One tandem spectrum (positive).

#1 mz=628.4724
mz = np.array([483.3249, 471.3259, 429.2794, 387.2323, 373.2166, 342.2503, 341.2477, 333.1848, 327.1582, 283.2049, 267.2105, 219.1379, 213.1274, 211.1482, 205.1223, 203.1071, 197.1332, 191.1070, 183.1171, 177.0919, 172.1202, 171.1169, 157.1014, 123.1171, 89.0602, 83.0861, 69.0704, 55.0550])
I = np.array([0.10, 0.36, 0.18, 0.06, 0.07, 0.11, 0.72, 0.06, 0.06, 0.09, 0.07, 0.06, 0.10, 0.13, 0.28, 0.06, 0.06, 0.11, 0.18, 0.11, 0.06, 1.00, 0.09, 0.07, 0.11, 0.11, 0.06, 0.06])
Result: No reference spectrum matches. No confident formula. Small ions: 171.1169 C13H15+, 157.1014 C12H13+, 89.0602 C4H9O2+, 83.0861 C6H11+, 69.0704 C5H9+, 55.0550 C4H7+. RT = 554 s

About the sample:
Organism or sample type: Euphorbiaceae
Instrument: Q-Exactive Plus
Study design: Crude ethyl acetate extracts of many endemic New Caledonian Euphorbiaceae plant specimens were profiled by untargeted LC-MS/MS for biodiversity and natural product discovery. Each run is a different specimen extract.
Preparation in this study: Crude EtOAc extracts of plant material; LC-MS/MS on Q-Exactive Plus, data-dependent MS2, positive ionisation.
Setting: New Caledonia
Material: plant crude extract
Extract: ethyl acetate
Method: Q-Exactive Plus, ddMS2, positive mode
Title: New Caledonian Euphorbiaceae part2
Repository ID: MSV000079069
